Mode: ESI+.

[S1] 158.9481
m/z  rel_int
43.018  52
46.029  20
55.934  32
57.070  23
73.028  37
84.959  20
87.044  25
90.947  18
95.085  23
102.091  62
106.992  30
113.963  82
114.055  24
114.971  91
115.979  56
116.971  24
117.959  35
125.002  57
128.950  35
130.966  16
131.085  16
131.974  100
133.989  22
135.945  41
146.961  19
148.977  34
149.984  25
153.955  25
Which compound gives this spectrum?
Probably not a sample metabolite as such: iron adduct ion, FeC2H3N2O3+. (p = 0.97). It comes off at 1810 s.

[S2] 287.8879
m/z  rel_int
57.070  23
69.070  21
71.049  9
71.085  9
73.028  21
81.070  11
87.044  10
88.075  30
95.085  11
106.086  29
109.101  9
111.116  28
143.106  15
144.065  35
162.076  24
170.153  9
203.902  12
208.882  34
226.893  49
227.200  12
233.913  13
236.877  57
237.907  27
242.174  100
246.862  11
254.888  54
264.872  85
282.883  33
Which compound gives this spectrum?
Low-mass fragments fit 87.044 C4H7O2+, 81.070 C6H9+, 73.028 C3H5O2+, 71.085 C5H11+, 71.049 C4H7O+, 69.070 C5H9+, 57.070 C4H9+. It comes off at 1817 s.

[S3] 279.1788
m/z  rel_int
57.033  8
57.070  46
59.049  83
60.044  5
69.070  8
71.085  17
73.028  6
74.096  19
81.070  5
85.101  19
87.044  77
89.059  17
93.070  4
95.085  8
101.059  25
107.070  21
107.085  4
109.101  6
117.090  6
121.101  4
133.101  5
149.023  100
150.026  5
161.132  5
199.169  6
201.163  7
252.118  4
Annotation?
Composition C13H27O6+; not identified further. (p = 0.91). It comes off at 1819 s.
Fragment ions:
- m/z 199.169 C12H23O2+ (CH4O4 lost)
- m/z 161.132 C12H17+
- m/z 133.101 C10H13+
- m/z 121.101 C9H13+
- m/z 117.090 C6H13O2+
- m/z 109.101 C8H13+
- m/z 107.085 C8H11+
- m/z 107.070 C4H11O3+
- m/z 101.059 C5H9O2+
- m/z 95.085 C7H11+
- m/z 93.070 C7H9+
- m/z 89.059 C4H9O2+
- m/z 87.044 C4H7O2+
- m/z 85.101 C6H13+
- m/z 81.070 C6H9+
- m/z 73.028 C3H5O2+
- m/z 71.085 C5H11+
- m/z 69.070 C5H9+
- m/z 59.049 C3H7O+
- m/z 57.070 C4H9+
- m/z 57.033 C3H5O+

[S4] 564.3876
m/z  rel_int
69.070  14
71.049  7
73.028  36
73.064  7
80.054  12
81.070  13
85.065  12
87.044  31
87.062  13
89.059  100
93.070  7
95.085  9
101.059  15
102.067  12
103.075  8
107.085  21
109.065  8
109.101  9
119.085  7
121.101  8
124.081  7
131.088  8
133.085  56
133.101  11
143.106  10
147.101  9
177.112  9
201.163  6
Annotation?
Tentative formulas, best first: C32H54NO7+ (score 0.79, explains 88%). Assuming C32H54NO7+: assigned ions: 201.163 C15H21+, 147.101 C7H15O3+, 143.106 C8H15O2+, 133.101 C10H13+, 121.101 C9H13+, 119.085 C9H11+, 109.101 C8H13+, 109.065 C7H9O+, 107.085 C8H11+, 103.075 C5H11O2+, 101.059 C5H9O2+, 95.085 C7H11+, 93.070 C7H9+, 87.044 C4H7O2+, 85.065 C5H9O+, 81.070 C6H9+, 73.064 C4H9O+, 73.028 C3H5O2+, 71.049 C4H7O+, 69.070 C5H9+. It comes off at 1801 s.

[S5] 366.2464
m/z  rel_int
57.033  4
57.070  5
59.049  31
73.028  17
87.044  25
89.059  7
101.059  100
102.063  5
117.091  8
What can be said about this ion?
Likely formula C17H32O7 ([M+NH4]+, ion C17H36NO7+). (p = 0.79). It comes off at 1814 s.
Fragment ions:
- m/z 117.091 C6H13O2+
- m/z 101.059 C5H9O2+
- m/z 89.059 C4H9O2+
- m/z 87.044 C4H7O2+
- m/z 73.028 C3H5O2+
- m/z 59.049 C3H7O+
- m/z 57.070 C4H9+
- m/z 57.033 C3H5O+

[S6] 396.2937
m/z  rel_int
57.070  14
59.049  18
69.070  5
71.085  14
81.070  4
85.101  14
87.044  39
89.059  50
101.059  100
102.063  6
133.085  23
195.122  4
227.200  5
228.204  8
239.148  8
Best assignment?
Likely formula C19H38O7 ([M+NH4]+, ion C19H42NO7+). (p = 0.82). It comes off at 1811 s.
Fragment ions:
- m/z 239.148 C10H23O6+
- m/z 195.122 C8H19O5+
- m/z 133.085 C6H13O3+
- m/z 101.059 C5H9O2+
- m/z 89.059 C4H9O2+
- m/z 87.044 C4H7O2+
- m/z 85.101 C6H13+
- m/z 81.070 C6H9+
- m/z 71.085 C5H11+
- m/z 69.070 C5H9+
- m/z 59.049 C3H7O+
- m/z 57.070 C4H9+

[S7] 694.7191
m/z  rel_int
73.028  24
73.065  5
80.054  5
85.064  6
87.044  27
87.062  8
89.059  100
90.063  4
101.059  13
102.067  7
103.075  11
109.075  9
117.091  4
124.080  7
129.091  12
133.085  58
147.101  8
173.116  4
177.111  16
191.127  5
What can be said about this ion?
Low-mass fragments fit 147.101 C7H15O3+, 133.085 C6H13O3+, 129.091 C7H13O2+, 103.075 C5H11O2+, 101.059 C5H9O2+, 89.059 C4H9O2+, 87.044 C4H7O2+, 85.064 C5H9O+, 73.028 C3H5O2+. It comes off at 1812 s.

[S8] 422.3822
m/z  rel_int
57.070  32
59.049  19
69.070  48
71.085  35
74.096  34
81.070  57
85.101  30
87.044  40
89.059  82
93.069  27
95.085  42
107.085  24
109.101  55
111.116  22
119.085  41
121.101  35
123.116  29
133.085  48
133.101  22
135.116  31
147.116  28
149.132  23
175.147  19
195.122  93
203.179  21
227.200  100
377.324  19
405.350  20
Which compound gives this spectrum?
Best ion formula, uncertain: C23H52NO5+. The call may need more than this one scan. (p = 0.72). It comes off at 1799 s.
Fragment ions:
- m/z 377.324 C21H45O5+ (C2H7N lost)
- m/z 227.200 C14H27O2+
- m/z 203.179 C15H23+
- m/z 195.122 C8H19O5+
- m/z 175.147 C13H19+
- m/z 149.132 C11H17+
- m/z 147.116 C11H15+
- m/z 135.116 C10H15+
- m/z 133.101 C10H13+
- m/z 123.116 C9H15+
- m/z 121.101 C9H13+
- m/z 119.085 C9H11+
- m/z 111.116 C8H15+
- m/z 109.101 C8H13+
- m/z 107.085 C8H11+
- m/z 95.085 C7H11+
- m/z 93.069 C7H9+
- m/z 87.044 C4H7O2+
- m/z 85.101 C6H13+
- m/z 81.070 C6H9+
- m/z 71.085 C5H11+
- m/z 69.070 C5H9+
- m/z 59.049 C3H7O+
- m/z 57.070 C4H9+

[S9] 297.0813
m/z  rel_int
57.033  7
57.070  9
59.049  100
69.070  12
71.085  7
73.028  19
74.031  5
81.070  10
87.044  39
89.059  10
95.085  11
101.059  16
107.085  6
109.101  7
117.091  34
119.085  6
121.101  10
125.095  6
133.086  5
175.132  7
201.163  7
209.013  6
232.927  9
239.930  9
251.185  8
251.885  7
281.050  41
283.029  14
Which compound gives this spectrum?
Low-mass fragments fit 133.086 C6H13O3+, 101.059 C5H9O2+, 95.085 C7H11+, 89.059 C4H9O2+, 87.044 C4H7O2+, 81.070 C6H9+, 73.028 C3H5O2+, 71.085 C5H11+, 69.070 C5H9+, 59.049 C3H7O+, 57.070 C4H9+, 57.033 C3H5O+. It comes off at 1815 s.

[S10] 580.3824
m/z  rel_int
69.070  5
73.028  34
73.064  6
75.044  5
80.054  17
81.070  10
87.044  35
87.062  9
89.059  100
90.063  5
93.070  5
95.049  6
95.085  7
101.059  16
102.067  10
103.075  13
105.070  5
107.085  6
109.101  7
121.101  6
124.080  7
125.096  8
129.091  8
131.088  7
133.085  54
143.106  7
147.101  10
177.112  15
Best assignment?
Tentative formulas, best first: C32H54NO8+ (score 0.71, explains 84%). The first would be C32H50O8 as [M+NH4]+. Assuming C32H54NO8+: peaks explained: 147.101 C7H15O3+, 143.106 C8H15O2+, 129.091 C7H13O2+, 125.096 C8H13O+, 121.101 C9H13+, 109.101 C8H13+, 107.085 C8H11+, 105.070 C8H9+, 103.075 C5H11O2+, 101.059 C5H9O2+, 95.085 C7H11+, 95.049 C6H7O+, 93.070 C7H9+, 87.044 C4H7O2+, 81.070 C6H9+, 75.044 C3H7O2+, 73.064 C4H9O+, 73.028 C3H5O2+, 69.070 C5H9+. It comes off at 1818 s.

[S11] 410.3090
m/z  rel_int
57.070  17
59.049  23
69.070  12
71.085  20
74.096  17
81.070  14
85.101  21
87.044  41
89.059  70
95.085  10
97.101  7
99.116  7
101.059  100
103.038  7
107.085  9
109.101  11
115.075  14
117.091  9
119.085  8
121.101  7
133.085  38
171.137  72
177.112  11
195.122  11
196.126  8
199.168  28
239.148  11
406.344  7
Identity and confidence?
Likely formula C20H40O7 ([M+NH4]+, ion C20H44NO7+). (p = 0.88). It comes off at 1805 s.
Fragment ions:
- m/z 239.148 C10H23O6+
- m/z 199.168 C12H23O2+
- m/z 195.122 C8H19O5+
- m/z 177.112 C8H17O4+
- m/z 171.137 C10H19O2+
- m/z 133.085 C6H13O3+
- m/z 121.101 C9H13+
- m/z 119.085 C9H11+
- m/z 117.091 C6H13O2+
- m/z 115.075 C6H11O2+
- m/z 109.101 C8H13+
- m/z 107.085 C8H11+
- m/z 103.038 C4H7O3+
- m/z 101.059 C5H9O2+
- m/z 99.116 C7H15+
- m/z 97.101 C7H13+
- m/z 95.085 C7H11+
- m/z 89.059 C4H9O2+
- m/z 87.044 C4H7O2+
- m/z 85.101 C6H13+
- m/z 81.070 C6H9+
- m/z 71.085 C5H11+
- m/z 69.070 C5H9+
- m/z 59.049 C3H7O+
- m/z 57.070 C4H9+

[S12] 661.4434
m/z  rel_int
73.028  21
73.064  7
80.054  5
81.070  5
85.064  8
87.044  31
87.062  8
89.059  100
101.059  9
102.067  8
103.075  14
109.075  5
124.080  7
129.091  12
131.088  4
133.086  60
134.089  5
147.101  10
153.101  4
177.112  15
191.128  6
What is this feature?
Low-mass fragments fit 147.101 C7H15O3+, 133.086 C6H13O3+, 129.091 C7H13O2+, 103.075 C5H11O2+, 101.059 C5H9O2+, 89.059 C4H9O2+, 87.044 C4H7O2+, 85.064 C5H9O+, 73.064 C4H9O+, 73.028 C3H5O2+. It comes off at 1806 s.

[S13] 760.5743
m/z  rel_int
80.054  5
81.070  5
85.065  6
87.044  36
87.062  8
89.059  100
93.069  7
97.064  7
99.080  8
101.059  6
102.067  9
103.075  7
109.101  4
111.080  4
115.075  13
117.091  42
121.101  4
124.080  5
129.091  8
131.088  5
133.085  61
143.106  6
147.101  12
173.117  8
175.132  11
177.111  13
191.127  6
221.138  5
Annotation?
Likely formula C38H78O13 ([M+NH4]+, ion C38H82NO13+). (p = 0.76). It comes off at 1803 s.
Fragment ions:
- m/z 221.138 C10H21O5+
- m/z 191.127 C9H19O4+
- m/z 177.111 C8H17O4+
- m/z 175.132 C9H19O3+
- m/z 173.117 C9H17O3+
- m/z 147.101 C7H15O3+
- m/z 143.106 C8H15O2+
- m/z 133.085 C6H13O3+
- m/z 129.091 C7H13O2+
- m/z 121.101 C9H13+
- m/z 117.091 C6H13O2+
- m/z 115.075 C6H11O2+
- m/z 111.080 C7H11O+
- m/z 109.101 C8H13+
- m/z 103.075 C5H11O2+
- m/z 101.059 C5H9O2+
- m/z 99.080 C6H11O+
- m/z 97.064 C6H9O+
- m/z 93.069 C7H9+
- m/z 89.059 C4H9O2+
- m/z 87.044 C4H7O2+
- m/z 85.065 C5H9O+
- m/z 81.070 C6H9+

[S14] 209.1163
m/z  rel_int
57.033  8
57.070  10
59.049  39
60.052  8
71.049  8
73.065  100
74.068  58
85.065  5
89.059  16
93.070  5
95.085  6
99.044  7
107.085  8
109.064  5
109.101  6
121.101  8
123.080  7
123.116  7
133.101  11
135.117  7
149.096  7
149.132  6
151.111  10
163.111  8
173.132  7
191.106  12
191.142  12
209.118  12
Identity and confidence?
Likely formula C12H16O3 ([M+H]+, ion C12H17O3+). (p = 0.86). It comes off at 1811 s.
Fragment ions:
- m/z 209.118 C12H17O3+ precursor
- m/z 191.106 C12H15O2+ (H2O lost)
- m/z 163.111 C11H15O+ (CH2O2 lost)
- m/z 151.111 C10H15O+ (C2H2O2 lost)
- m/z 149.096 C10H13O+ (C2H4O2 lost)
- m/z 135.117 C10H15+ (C2H2O3 lost)
- m/z 133.101 C10H13+ (C2H4O3 lost)
- m/z 123.116 C9H15+ (C3H2O3 lost)
- m/z 123.080 C8H11O+ (C4H6O2 lost)
- m/z 121.101 C9H13+ (C3H4O3 lost)
- m/z 109.101 C8H13+
- m/z 109.064 C7H9O+
- m/z 107.085 C8H11+
- m/z 99.044 C5H7O2+
- m/z 95.085 C7H11+
- m/z 93.070 C7H9+
- m/z 85.065 C5H9O+
- m/z 73.065 C4H9O+
- m/z 71.049 C4H7O+
- m/z 59.049 C3H7O+
- m/z 57.070 C4H9+
- m/z 57.033 C3H5O+

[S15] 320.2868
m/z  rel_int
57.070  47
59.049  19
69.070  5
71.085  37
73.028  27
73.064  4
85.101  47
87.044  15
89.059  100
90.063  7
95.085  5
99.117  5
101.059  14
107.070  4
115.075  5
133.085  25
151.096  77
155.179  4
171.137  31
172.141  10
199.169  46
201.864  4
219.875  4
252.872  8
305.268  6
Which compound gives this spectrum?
[M+H]+ of C18H38O4; a weak lead is Triethylene Glycol Monododecyl Ether, CCCCCCCCCCCCOCCOCCOCCO or something close to it. Class: Organooxygen compounds. The selected precursor is its M+1 isotope peak. (p = 0.65). It comes off at 1804 s.

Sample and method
Sample origin: Archangium primigenium
Mass spectrometer: Orbitrap Fusion
Method: Orbitrap Fusion
Project: Dataset Creation from GNPS Molcular Networking
